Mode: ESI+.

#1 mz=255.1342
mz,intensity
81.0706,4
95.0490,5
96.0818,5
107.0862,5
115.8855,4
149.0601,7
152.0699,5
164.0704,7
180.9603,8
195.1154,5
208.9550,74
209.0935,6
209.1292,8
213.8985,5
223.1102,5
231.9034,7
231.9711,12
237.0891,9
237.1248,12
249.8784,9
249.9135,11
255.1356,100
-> Neutral losses: H2O to 237.1248, CH2O2 to 209.1292. Ion formula probably C12H19N2O4+. A better scan would help confirm this. Retention time: 1.0 min.

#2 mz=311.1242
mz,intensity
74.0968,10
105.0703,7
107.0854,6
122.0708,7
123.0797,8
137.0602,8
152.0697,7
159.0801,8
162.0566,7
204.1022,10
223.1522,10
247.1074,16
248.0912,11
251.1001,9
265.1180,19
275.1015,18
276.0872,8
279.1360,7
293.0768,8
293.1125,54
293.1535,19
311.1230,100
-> Neutral losses: H2O + NH3 to 276.0872. Small ions: 137.0602 C8H9O2+, 105.0703 C8H9+, 74.0968 C4H12N+. No formula scored well. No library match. Retention time: 1.1 min.

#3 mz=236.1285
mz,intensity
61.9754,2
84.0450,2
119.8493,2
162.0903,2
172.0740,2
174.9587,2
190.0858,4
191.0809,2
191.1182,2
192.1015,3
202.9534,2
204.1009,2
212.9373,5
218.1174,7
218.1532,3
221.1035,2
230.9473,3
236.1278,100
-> Neutral losses: H2O to 218.1174. Fragment formulas: 218.1174 C13H16NO2+, 84.0450 C4H6NO+. Ion formula probably C13H18NO3+. Retention time: 1.1 min.

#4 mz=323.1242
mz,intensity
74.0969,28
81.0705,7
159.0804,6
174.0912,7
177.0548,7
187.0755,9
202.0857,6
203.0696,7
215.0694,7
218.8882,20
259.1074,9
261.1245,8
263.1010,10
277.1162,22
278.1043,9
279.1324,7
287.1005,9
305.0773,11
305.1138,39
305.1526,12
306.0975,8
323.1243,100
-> Neutral losses: NH3 to 306.0975, H2O to 305.1138, CH3NO to 278.1043. Peaks explained: 306.0975 C15H16NO6+, 305.1138 C15H17N2O5+, 278.1043 C14H16NO5+, 261.1245 C14H17N2O3+, 187.0755 C12H11O2+, 74.0969 C4H12N+. Ion formula probably C15H19N2O6+. Retention time: 1.2 min.

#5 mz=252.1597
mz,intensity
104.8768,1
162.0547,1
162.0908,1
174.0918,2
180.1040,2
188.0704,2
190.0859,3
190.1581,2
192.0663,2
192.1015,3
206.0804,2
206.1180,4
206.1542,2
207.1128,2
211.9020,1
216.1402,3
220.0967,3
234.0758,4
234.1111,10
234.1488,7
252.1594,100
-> Neutral losses: H2O to 234.1488, 2 H2O to 216.1402, CH2O2 to 206.1542, C2H6O to 206.1180. Ion formula probably C14H22NO3+. Retention time: 1.1 min.

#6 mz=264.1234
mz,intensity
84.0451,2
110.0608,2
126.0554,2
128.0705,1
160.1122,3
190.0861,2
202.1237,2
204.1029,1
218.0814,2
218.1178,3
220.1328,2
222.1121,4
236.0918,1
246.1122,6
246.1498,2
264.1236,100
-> Neutral losses: C2H4 to 236.0918, CH2O2 to 218.1178, C2H6O to 218.0814, C2H4O2 to 204.1029. C14H18NO4+; most likely C14H17NO4 as [M+H]+. No structure assigned. Retention time: 1.2 min.

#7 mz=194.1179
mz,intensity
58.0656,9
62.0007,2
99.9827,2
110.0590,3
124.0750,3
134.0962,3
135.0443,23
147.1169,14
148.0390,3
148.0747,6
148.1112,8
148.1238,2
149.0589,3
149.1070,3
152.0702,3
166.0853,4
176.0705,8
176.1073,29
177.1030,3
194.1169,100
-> Neutral losses: H2O to 176.1073, C3H9N to 135.0443. C11H16NO2+; most likely C11H15NO2 as [M+H]+. No structure assigned. A better scan would help confirm this. Retention time: 1.2 min.

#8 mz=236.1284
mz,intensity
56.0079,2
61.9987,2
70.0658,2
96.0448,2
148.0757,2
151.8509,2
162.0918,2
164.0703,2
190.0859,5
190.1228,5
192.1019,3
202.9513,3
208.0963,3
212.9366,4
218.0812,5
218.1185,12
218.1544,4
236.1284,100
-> Neutral losses: H2O to 218.1185, CH2O2 to 190.1228. Fragment formulas: 218.1185 C13H16NO2+, 192.1019 C11H14NO2+, 190.1228 C12H16NO+, 164.0703 C9H10NO2+, 96.0448 C5H6NO+, 70.0658 C4H8N+. Ion formula probably C13H18NO3+. Retention time: 1.2 min.
Chance of each structure for C13H17NO3 [M+H]+: Virosine B, O=C1C=C2CC3C(O)CC2(O1)C1CCCCN31: 12%; not listed: 88%

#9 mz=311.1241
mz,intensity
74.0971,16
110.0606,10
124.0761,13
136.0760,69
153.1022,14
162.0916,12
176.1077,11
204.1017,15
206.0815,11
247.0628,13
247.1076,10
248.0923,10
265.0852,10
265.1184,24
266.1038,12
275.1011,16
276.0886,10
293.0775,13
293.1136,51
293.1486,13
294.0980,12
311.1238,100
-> Neutral losses: NH3 to 294.0980, H2O to 293.1136, CH3NO to 266.1038, CH2O2 to 265.1184. C14H19N2O6+; most likely C14H18N2O6 as [M+H]+. No structure assigned. Retention time: 1.2 min.
Chance of each structure for C14H18N2O6 [M+H]+: tyrosylglutamic acid, NC(Cc1ccc(O)cc1)C(=O)NC(CCC(=O)O)C(=O)O: 6%; Glutamyltyrosine, NC(CCC(=O)NC(Cc1ccc(O)cc1)C(=O)O)C(=O)O: 4%; not listed: 90%

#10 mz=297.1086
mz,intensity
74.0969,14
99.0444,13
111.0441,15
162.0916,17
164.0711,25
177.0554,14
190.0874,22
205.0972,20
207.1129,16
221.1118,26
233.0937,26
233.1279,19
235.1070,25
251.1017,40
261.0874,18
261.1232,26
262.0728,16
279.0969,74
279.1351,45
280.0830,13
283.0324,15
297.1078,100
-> Neutral losses: NH3 to 280.0830, H2O + NH3 to 262.0728, 2 H2O to 261.0874, CH2O2 + H2O to 233.0937. C13H17N2O6+; most likely C13H16N2O6 as [M+H]+. No structure assigned. Retention time: 1.1 min.

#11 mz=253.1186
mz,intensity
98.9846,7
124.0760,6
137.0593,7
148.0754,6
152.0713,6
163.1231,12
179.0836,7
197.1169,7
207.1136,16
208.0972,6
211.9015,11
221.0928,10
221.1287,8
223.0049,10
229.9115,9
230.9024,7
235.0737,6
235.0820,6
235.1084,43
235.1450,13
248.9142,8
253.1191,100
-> Neutral losses: H2O to 235.1084, CH4O to 221.0928, CH3NO to 208.0972, CH2O2 to 207.1136. C12H17N2O4+; most likely C12H16N2O4 as [M+H]+. No structure assigned. Retention time: 1.1 min.
Chance of each structure for C12H16N2O4 [M+H]+: 3-ethyl-2,5-pyrazinedipropanoic acid, CCc1nc(CCC(=O)O)cnc1CCC(=O)O: 9%; 3-Hydroxyhexobarbital, CN1C(=O)N(O)C(=O)C(C)(C2=CCCCC2)C1=O: 4%; not listed: 87%

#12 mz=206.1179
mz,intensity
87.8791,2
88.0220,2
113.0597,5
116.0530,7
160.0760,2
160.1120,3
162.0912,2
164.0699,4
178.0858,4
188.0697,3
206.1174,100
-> Neutral losses: CH2O2 to 160.1120, C2H6O to 160.0760. C12H16NO2+; most likely C12H15NO2 as [M+H]+. No structure assigned. Retention time: 1.2 min.

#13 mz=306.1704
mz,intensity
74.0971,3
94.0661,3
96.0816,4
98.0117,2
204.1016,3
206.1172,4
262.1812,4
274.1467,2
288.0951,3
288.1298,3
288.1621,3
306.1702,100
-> Neutral losses: CO2 to 262.1812. Fragments: 262.1812 C16H24NO2+, 96.0816 C6H10N+, 94.0661 C6H8N+, 74.0971 C4H12N+. Ion formula probably C17H24NO4+. Retention time: 1.2 min.

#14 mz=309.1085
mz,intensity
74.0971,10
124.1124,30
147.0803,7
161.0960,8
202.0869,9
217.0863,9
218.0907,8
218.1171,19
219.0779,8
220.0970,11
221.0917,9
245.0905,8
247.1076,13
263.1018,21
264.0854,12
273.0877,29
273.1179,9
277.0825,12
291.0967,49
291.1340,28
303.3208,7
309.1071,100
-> Neutral losses: CH4O to 277.0825, 2 H2O to 273.0877. Small ions: 124.1124 C8H14N+, 74.0971 C4H12N+. No formula scored well. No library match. Retention time: 1.1 min.

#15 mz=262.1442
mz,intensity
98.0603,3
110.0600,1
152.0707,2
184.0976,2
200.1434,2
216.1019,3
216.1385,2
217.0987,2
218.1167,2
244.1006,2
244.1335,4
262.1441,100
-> Neutral losses: H2O to 244.1335, CH2O2 to 216.1385, C2H6O to 216.1019, C6H6 to 184.0976. Ion formula probably C15H20NO3+. Retention time: 1.2 min.

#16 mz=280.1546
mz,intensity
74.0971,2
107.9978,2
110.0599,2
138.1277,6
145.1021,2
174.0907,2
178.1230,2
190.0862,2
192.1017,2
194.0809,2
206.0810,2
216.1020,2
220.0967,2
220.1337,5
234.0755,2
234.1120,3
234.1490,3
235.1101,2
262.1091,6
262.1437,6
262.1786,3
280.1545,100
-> Neutral losses: H2O to 262.1437, CH2O2 to 234.1490, C2H4O2 to 220.1337. Main product ions: 234.1490 C14H20NO2+, 220.1337 C13H18NO2+, 190.0862 C11H12NO2+, 138.1277 C9H16N+. Ion formula C15H22NO4+; adduct and structure open. Retention time: 1.2 min.

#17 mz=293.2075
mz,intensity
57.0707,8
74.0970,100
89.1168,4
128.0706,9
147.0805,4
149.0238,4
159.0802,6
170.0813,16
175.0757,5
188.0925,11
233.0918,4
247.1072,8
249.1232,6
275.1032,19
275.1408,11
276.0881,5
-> Ion formula probably C13H29N2O5+. Another ion of the same compound would help confirm this. Retention time: 1.2 min.

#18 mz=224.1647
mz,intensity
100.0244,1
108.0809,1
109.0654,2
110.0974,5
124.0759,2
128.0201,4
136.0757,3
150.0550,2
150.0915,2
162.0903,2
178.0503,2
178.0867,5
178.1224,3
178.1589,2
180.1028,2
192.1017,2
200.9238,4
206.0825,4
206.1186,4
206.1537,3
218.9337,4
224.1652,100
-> Neutral losses: H2O to 206.1537, CH2O2 to 178.1589, C2H6O to 178.1224. Ion formula probably C13H22NO2+. A better scan would help confirm this. Retention time: 1.2 min.

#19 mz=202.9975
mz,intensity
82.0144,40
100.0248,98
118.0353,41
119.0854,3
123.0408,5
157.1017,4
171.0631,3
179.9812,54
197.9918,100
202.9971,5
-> Probably not a sample metabolite as such: magnesium adduct ion, MgC4H7N2O4S+. Retention time: 1.1 min.

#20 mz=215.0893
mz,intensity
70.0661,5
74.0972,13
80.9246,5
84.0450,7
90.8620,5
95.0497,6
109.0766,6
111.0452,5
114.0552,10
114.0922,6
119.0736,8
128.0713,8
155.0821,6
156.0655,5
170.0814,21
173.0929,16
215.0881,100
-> Small ions: 173.0929 C7H13N2O3+, 170.0814 C8H12NO3+, 155.0821 C7H11N2O2+, 109.0766 C6H9N2+, 84.0450 C4H6NO+. No formula scored well. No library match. Retention time: 1.1 min.

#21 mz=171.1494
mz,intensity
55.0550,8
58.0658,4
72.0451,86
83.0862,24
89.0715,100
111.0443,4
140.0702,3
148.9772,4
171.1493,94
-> Fragment formulas: 89.0715 C3H9N2O+, 83.0862 C6H11+, 72.0451 C3H6NO+, 55.0550 C4H7+. C9H19N2O+; most likely C9H18N2O as [M+H]+. No structure assigned. Retention time: 1.1 min.
Chance of each structure for C9H18N2O [M+H]+: 3-Cyclohexyl-1,1-dimethylurea, CN(C)C(=O)NC1CCCCC1: 14%; not listed: 86%

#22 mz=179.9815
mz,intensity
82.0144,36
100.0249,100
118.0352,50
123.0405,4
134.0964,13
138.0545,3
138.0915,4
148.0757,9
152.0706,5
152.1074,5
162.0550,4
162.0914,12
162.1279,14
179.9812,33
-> Neutral losses: SO3 to 100.0249. No formula scored well. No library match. Retention time: 1.1 min.

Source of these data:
Source given for the study: environmental samples
Acquired on: Q Exactive HF
Preparation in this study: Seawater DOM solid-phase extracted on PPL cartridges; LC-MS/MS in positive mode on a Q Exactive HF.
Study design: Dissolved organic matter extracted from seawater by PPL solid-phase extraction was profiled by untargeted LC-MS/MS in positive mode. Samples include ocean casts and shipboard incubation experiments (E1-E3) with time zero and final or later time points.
Material: seawater dissolved organic matter
Method: LC-MS/MS positive mode, Q Exactive HF
Extract: PPL solid-phase extraction
Setting: ocean cast 12
Data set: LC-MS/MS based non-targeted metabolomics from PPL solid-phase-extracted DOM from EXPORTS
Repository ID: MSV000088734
